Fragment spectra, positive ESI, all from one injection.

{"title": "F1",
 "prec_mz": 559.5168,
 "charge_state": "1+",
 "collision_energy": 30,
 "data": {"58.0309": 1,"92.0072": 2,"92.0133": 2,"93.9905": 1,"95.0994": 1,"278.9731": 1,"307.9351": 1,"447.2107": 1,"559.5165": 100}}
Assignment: The ion is C34H68N2NaO2+. Another ion of the same compound would help confirm this. Elutes at 1231 s.

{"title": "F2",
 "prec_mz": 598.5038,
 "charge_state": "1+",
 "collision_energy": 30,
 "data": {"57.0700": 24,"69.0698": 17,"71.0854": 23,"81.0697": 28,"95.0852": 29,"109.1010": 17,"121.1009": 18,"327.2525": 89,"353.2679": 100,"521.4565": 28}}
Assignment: Tentative composition C35H68NO6+. Elutes at 1231 s.
Fragment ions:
57.0700: C4H9+
69.0698: C5H9+
71.0854: C5H11+
81.0697: C6H9+
95.0852: C7H11+
109.1010: C8H13+
121.1009: C9H13+
327.2525: C19H35O4+
353.2679: C21H37O4+
521.4565: C33H61O4+ (C2H7NO2 lost)

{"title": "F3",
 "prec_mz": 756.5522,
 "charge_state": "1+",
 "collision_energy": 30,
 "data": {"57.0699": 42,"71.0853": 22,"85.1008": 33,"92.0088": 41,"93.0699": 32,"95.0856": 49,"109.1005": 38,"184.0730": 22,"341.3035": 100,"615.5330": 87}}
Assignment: The ion is C42H79NO8P+. Class: Glycerophospholipids. This scan alone may not settle the call. Confidence 0.91. Elutes at 1232 s.
Fragment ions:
57.0699: C4H9+
71.0853: C5H11+
85.1008: C6H13+
93.0699: C7H9+
95.0856: C7H11+
109.1005: C8H13+
184.0730: C5H15NO4P+
341.3035: C21H41O3+
615.5330: C40H71O4+ (C2H8NO4P lost)

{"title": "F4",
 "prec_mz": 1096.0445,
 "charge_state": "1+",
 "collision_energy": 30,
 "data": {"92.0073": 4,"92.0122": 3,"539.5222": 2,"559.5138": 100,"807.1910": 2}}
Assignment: Tentative composition C68H136N4NaO4+. Another ion of the same compound would help confirm this. Much of the strong signal is not assigned to this ion. Elutes at 1233 s.

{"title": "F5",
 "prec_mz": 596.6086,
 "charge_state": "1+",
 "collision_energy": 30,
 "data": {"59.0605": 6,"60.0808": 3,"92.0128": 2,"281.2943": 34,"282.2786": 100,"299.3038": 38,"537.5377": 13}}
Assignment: Fragments with one fitting formula: 59.0605 C2H7N2+. Tentative formulas, best first: C37H78N3O2+ (score 0.45, explains 87%). Elutes at 1233 s.

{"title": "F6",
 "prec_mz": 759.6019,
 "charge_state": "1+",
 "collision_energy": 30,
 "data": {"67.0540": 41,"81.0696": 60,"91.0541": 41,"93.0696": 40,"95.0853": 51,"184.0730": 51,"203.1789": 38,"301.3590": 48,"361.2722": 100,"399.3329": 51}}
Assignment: Tentative composition C42H84N2O7P+. Another ion of the same compound would help confirm this. Confidence 0.54. Elutes at 1234 s.
Fragment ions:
67.0540: C5H7+
81.0696: C6H9+
91.0541: C7H7+
93.0696: C7H9+
95.0853: C7H11+
184.0730: C5H15NO4P+
203.1789: C15H23+
361.2722: C23H37O3+

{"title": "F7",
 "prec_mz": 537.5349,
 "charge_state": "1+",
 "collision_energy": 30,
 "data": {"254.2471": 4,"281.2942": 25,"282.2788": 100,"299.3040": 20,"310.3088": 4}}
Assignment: Tentatively N-[2-(hexadecanoylamino)ethyl]hexadecanamide, CCCCCCCCCCCCCCCC(=O)NCCNC(=O)CCCCCCCCCCCCCCC or a related isomer (C34H68N2O2, [M+H]+). Class: Fatty Acyls. Confidence 0.58. Elutes at 1234 s.
Ranked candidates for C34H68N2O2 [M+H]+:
N-[2-(hexadecanoylamino)ethyl]hexadecanamide, CCCCCCCCCCCCCCCC(=O)NCCNC(=O)CCCCCCCCCCCCCCC: 0.58
2-hexyl-N-[2-(2-hexyldecanoylamino)ethyl]decanamide, CCCCCCCCC(CCCCCC)C(=O)NCCNC(=O)C(CCCCCC)CCCCCCCC: 0.04
none of these: 0.38
Fragment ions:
281.2942: C18H37N2+
282.2788: C18H36NO+
299.3040: C18H39N2O+

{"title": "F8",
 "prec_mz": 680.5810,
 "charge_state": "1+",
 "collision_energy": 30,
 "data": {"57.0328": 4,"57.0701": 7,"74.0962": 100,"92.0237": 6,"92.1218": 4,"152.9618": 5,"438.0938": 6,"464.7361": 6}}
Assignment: Tentative formulas, best first: C41H78NO6+ (score 0.75, explains 56%). Assuming C41H78NO6+: fragments: 57.0701 C4H9+, 57.0328 C3H5O+. Elutes at 1235 s.

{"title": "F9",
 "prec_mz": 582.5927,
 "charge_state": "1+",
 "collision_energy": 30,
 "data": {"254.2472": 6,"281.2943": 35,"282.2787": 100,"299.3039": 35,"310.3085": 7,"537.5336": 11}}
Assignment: Tentatively N-[2-(hexadecanoylamino)ethyl]octadecanamide, CCCCCCCCCCCCCCCCCC(=O)NCCNC(=O)CCCCCCCCCCCCCCC or a related isomer (C36H72N2O2, [M+NH4]+). Confidence 0.65. Elutes at 1236 s.
Ranked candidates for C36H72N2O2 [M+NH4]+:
N-[2-(hexadecanoylamino)ethyl]octadecanamide, CCCCCCCCCCCCCCCCCC(=O)NCCNC(=O)CCCCCCCCCCCCCCC: 0.65
none of these: 0.35
Fragment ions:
254.2472: C16H32NO+
281.2943: C18H37N2+
282.2787: C18H36NO+
299.3039: C18H39N2O+
310.3085: C20H40NO+
537.5336: C34H69N2O2+ (C2H7N lost)

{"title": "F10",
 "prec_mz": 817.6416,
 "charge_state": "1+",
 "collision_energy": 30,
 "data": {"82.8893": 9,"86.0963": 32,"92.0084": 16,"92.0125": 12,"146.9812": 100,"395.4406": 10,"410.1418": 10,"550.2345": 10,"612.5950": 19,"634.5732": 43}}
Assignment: Tentative composition C45H90N2O8P+. Elutes at 1236 s.

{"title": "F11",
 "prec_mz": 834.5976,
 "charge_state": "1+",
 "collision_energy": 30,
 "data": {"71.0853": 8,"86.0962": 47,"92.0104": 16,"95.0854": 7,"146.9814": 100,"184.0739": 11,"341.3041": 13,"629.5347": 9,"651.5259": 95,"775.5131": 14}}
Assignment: Likely formula C46H86NO8P ([M+Na]+, ion C46H86NNaO8P+). Class: Glycerophospholipids. This scan alone may not settle the call. Confidence 0.78. Elutes at 1237 s.
Fragment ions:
71.0853: C5H11+
86.0962: C5H12N+
92.0104: C3H3NNaO+
95.0854: C7H11+
146.9814: C2H5NaO4P+
341.3041: C21H41O3+

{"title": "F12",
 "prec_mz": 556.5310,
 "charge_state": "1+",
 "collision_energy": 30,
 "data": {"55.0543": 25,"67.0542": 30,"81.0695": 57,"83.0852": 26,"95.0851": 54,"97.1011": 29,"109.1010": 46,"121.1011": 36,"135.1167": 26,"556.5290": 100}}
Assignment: Tentative formulas, best first: C34H70NO4+ (score 0.57, explains 85%). Assuming C34H70NO4+: fragment formulas: 135.1167 C10H15+, 121.1011 C9H13+, 109.1010 C8H13+, 97.1011 C7H13+, 95.0851 C7H11+, 83.0852 C6H11+, 81.0695 C6H9+, 67.0542 C5H7+, 55.0543 C4H7+. Elutes at 1237 s.

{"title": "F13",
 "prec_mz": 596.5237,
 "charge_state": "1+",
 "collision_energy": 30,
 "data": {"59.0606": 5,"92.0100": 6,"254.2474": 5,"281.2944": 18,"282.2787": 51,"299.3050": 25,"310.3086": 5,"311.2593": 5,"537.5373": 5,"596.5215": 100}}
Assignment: The ion is C36H70NO5+. Class: Glycerolipids. This scan alone may not settle the call. Confidence 0.98. Elutes at 1238 s.
Fragment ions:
254.2474: C16H32NO+
282.2787: C18H36NO+
310.3086: C20H40NO+
596.5215: precursor

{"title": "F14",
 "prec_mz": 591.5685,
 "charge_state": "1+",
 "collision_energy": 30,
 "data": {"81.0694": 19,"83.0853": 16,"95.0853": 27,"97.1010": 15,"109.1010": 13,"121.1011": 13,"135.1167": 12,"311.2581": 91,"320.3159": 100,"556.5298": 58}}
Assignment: Precursor loses H2O + NH3 to 556.5298. Fragments with one fitting formula: 135.1167 C10H15+, 121.1011 C9H13+, 109.1010 C8H13+, 97.1010 C7H13+, 95.0853 C7H11+, 83.0853 C6H11+, 81.0694 C6H9+. Elutes at 1238 s.

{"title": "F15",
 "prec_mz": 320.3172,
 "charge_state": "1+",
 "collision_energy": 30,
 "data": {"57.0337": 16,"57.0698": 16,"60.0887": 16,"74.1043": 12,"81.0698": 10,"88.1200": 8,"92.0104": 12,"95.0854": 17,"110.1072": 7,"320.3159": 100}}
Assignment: Fragments with one fitting formula: 95.0854 C7H11+, 81.0698 C6H9+, 57.0698 C4H9+, 57.0337 C3H5O+. Elutes at 1239 s.

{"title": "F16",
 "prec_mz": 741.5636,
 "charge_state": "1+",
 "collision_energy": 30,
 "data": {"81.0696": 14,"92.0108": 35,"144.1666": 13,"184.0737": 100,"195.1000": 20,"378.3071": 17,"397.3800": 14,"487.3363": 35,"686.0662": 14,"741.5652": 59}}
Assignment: Tentative composition C42H79NO7P+. Class: Glycerophospholipids. The selected precursor is its M+1 isotope peak. Confidence 0.85. Elutes at 1240 s.

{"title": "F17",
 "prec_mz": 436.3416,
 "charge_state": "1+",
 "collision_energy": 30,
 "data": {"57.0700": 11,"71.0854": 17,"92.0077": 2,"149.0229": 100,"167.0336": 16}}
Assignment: Likely formula C26H42O4 ([M+NH4]+, ion C26H46NO4+). Class: Benzene and substituted derivatives. Confidence 0.93. Elutes at 1240 s.
Ranked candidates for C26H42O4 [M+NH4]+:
Dinonyl phthalate, CCCCCCCCCOC(=O)c1ccccc1C(=O)OCCCCCCCCC: 0.11
Octyl decyl phthalate, CCCCCCCCCCOC(=O)c1ccccc1C(=O)OCCCCCCCC: 0.05
1-O-heptyl 2-O-undecyl benzene-1,2-dicarboxylate, CCCCCCCCCCCOC(=O)c1ccccc1C(=O)OCCCCCCC: 0.04
bis(2-ethylheptyl) benzene-1,2-dicarboxylate, CCCCCC(CC)COC(=O)c1ccccc1C(=O)OCC(CC)CCCCC: 0.03
none of these: 0.77
Fragment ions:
57.0700: C4H9+
71.0854: C5H11+
149.0229: C8H5O3+
167.0336: C8H7O4+

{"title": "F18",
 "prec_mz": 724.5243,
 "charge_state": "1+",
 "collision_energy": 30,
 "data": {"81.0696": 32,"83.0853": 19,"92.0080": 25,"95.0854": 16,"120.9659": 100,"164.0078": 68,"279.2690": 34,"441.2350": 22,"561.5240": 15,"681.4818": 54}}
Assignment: Tentative composition C39H76NNaO7P+. Class: Glycerophospholipids. Confidence 0.83. Elutes at 1240 s.
Fragment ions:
81.0696: C6H9+
83.0853: C6H11+
95.0854: C7H11+
164.0078: C2H8NNaO4P+
441.2350: C21H39NaO6P+
561.5240: C37H69O3+ (C2H7NNaO4P lost)
681.4818: C37H71NaO7P+ (C2H5N lost)

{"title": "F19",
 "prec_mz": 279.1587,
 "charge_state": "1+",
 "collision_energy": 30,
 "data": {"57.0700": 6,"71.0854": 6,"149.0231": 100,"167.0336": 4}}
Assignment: Tentatively MEHP, CCCCC(CC)COC(=O)c1ccccc1C(=O)O (C16H22O4, [M+H]+). Class: Benzene and substituted derivatives. Confidence 0.66. Elutes at 1241 s.
Ranked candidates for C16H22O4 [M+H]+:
MEHP, CCCCC(CC)COC(=O)c1ccccc1C(=O)O: 0.66
Octyl hydrogen phthalate, CCCCCCCCOC(=O)c1ccccc1C(=O)O: 0.04
none of these: 0.30
Fragment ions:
57.0700: C4H9+
71.0854: C5H11+
149.0231: C8H5O3+ (C8H18O lost)

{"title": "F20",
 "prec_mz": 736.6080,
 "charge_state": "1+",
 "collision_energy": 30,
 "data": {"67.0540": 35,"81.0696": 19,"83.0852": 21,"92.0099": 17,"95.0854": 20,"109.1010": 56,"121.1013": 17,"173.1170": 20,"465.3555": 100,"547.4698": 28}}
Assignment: Tentative composition C44H82NO7+. Elutes at 1241 s.
Fragment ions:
67.0540: C5H7+
81.0696: C6H9+
83.0852: C6H11+
95.0854: C7H11+
109.1010: C8H13+
121.1013: C9H13+
173.1170: C9H17O3+
465.3555: C28H49O5+
547.4698: C35H63O4+ (C9H19NO3 lost)

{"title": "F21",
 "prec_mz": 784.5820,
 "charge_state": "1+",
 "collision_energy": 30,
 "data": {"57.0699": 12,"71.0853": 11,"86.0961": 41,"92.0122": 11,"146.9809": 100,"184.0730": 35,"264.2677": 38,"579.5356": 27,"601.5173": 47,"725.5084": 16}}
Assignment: The ion is C42H84NNaO8P+. Class: Glycerophospholipids. Confidence 0.95. Elutes at 1243 s.
Fragment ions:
57.0699: C4H9+
71.0853: C5H11+
86.0961: C5H12N+
146.9809: C2H5NaO4P+
264.2677: C18H34N+
725.5084: C39H75NaO8P+ (C3H9N lost)

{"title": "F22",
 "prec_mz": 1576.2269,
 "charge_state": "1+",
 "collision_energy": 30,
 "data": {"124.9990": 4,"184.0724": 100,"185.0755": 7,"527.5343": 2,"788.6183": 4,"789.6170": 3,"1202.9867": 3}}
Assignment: A weak lead: PC 36:1, C44H86NO8P, [2M+H]+. Another ion of the same compound would help confirm this. Confidence 0.56. Elutes at 1246 s.
Fragment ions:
184.0724: C5H15NO4P+

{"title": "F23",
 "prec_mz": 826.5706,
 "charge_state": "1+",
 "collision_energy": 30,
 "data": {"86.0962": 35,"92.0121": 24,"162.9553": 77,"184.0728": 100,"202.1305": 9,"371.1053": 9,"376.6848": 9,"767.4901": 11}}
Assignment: Likely the lipid PC 36:1 (C44H86NO8P, [M+K]+). Another ion of the same compound would help confirm this. Confidence 0.89. Elutes at 1247 s.
Fragment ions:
86.0962: C5H12N+
162.9553: C2H5KO4P+

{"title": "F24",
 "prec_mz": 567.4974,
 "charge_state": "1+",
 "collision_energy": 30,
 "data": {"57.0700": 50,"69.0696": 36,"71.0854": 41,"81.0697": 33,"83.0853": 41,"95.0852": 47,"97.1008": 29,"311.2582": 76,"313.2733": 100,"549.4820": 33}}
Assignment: Likely formula C35H66O5 ([M+H]+, ion C35H67O5+). Class: Glycerolipids. Confidence 0.99. Elutes at 1250 s.
Fragment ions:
57.0700: C4H9+
69.0696: C5H9+
71.0854: C5H11+
81.0697: C6H9+
83.0853: C6H11+
95.0852: C7H11+
97.1008: C7H13+
311.2582: C19H35O3+
313.2733: C19H37O3+

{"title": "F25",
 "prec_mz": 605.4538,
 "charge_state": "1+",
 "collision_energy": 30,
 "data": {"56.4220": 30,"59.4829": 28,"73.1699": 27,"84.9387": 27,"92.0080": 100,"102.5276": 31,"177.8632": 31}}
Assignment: The ion is C35H66KO5+. Another ion of the same compound would help confirm this. Much of the strong signal is not assigned to this ion. Elutes at 1250 s.

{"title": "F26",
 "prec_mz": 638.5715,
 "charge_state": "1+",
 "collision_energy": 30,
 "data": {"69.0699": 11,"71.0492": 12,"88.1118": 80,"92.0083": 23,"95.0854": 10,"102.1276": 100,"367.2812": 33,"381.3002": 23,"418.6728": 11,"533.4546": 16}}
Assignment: Tentative composition C39H76NO5+. Confidence 0.78. Elutes at 1251 s.
Fragment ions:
69.0699: C5H9+
71.0492: C4H7O+
95.0854: C7H11+
381.3002: C23H41O4+

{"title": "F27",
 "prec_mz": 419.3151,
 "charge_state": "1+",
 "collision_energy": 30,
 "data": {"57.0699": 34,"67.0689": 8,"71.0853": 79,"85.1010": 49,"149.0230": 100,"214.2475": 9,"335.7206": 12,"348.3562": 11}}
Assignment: Likely formula C26H42O4 ([M+H]+, ion C26H43O4+). Class: Benzene and substituted derivatives. Confidence 0.97. Elutes at 1251 s.
Ranked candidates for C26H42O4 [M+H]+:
Diisononyl phthalate, CC(C)CCCCCCOC(=O)c1ccccc1C(=O)OCCCCCCC(C)C: 0.30
Bis(3,5,5-trimethylhexyl) phthalate, CC(CCOC(=O)c1ccccc1C(=O)OCCC(C)CC(C)(C)C)CC(C)(C)C: 0.05
bis(2,4-dimethylheptyl) benzene-1,2-dicarboxylate, CCCC(C)CC(C)COC(=O)c1ccccc1C(=O)OCC(C)CC(C)CCC: 0.03
none of these: 0.62
Fragment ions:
57.0699: C4H9+
71.0853: C5H11+
85.1010: C6H13+
149.0230: C8H5O3+

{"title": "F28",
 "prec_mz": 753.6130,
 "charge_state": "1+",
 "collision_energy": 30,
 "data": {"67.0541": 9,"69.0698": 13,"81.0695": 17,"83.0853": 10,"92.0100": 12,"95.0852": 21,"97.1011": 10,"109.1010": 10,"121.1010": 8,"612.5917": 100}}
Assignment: Precursor loses C2H8NO4P to 612.5917. Fragments with one fitting formula: 121.1010 C9H13+, 109.1010 C8H13+, 97.1011 C7H13+, 95.0852 C7H11+, 83.0853 C6H11+, 81.0695 C6H9+, 69.0698 C5H9+, 67.0541 C5H7+. Tentative formulas, best first: C47H81N2O5+ (score 0.18, explains 88%). Elutes at 1252 s.

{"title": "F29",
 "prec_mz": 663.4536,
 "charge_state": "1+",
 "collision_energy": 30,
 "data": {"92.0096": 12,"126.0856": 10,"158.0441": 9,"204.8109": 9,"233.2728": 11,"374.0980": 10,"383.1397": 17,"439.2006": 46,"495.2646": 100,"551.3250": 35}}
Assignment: Likely Tris(2,4-di-tert-butylphenyl)phosphate, CC(C)(C)c1ccc(OP(=O)(Oc2ccc(C(C)(C)C)cc2C(C)(C)C)Oc2ccc(C(C)(C)C)cc2C(C)(C)C)c(C(C)(C)C)c1 or a close isomer (C42H63O4P, [M+H]+). Class: Organic phosphoric acids and derivatives. Confidence 0.79. Elutes at 1252 s.
Ranked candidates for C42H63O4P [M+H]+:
Tris(2,4-di-tert-butylphenyl)phosphate, CC(C)(C)c1ccc(OP(=O)(Oc2ccc(C(C)(C)C)cc2C(C)(C)C)Oc2ccc(C(C)(C)C)cc2C(C)(C)C)c(C(C)(C)C)c1: 0.41
tris(3,5-ditert-butylphenyl) phosphate, CC(C)(C)c1cc(OP(=O)(Oc2cc(C(C)(C)C)cc(C(C)(C)C)c2)Oc2cc(C(C)(C)C)cc(C(C)(C)C)c2)cc(C(C)(C)C)c1: 0.03
none of these: 0.56
Fragment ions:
383.1397: C22H24O4P+
439.2006: C26H32O4P+
495.2646: C30H40O4P+ (C12H24 lost)
551.3250: C34H48O4P+ (C8H16 lost)

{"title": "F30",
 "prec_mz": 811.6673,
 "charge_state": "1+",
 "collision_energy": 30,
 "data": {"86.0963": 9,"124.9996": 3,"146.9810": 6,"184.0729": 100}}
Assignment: Likely the lipid SM 42:3;O2 (C47H91N2O6P, [M+H]+). Confidence 0.77. Elutes at 1253 s.
Fragment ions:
86.0963: C5H12N+
184.0729: C5H15NO4P+

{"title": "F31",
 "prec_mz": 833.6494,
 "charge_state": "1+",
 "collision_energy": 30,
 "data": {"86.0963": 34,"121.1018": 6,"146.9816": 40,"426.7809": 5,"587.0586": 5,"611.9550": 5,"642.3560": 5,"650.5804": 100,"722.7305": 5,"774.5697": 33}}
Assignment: The ion is C47H91N2NaO6P+. This scan alone may not settle the call. Elutes at 1253 s.

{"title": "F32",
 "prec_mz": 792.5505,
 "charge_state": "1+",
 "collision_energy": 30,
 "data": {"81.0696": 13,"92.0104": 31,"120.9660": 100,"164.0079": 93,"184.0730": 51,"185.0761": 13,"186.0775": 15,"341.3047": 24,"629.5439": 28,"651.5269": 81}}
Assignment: The ion is C43H80NNaO8P+. Class: Glycerophospholipids. Confidence 0.91. Elutes at 1253 s.
Fragment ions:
81.0696: C6H9+
92.0104: C3H3NNaO+
164.0079: C2H8NNaO4P+
341.3047: C21H41O3+
629.5439: C39H74NaO4+ (C4H6NO4P lost)

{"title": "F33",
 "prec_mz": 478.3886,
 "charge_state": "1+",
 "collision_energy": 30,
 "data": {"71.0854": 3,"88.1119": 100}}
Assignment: Tentative composition C29H52NO4+. Confidence 0.81. Elutes at 1254 s.
Fragment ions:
88.1119: C5H14N+

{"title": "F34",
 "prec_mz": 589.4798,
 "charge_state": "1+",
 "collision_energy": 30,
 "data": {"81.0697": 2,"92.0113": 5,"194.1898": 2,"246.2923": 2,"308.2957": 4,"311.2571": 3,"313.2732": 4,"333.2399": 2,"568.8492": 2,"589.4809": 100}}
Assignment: The ion is C35H66NaO5+. Another ion of the same compound would help confirm this. Elutes at 1255 s.

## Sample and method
Source: Mus musculus
Acquired on: Thermo Q Exactive Orbitrap
Time: 96 h
Cobalamin: 500 nM
Dose: 100 uM
Strain: 3T3-L1
Genotype: Bckdha knockout
Material: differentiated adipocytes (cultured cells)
Treatment: iso-FA 16:0[D7] tracer
Title: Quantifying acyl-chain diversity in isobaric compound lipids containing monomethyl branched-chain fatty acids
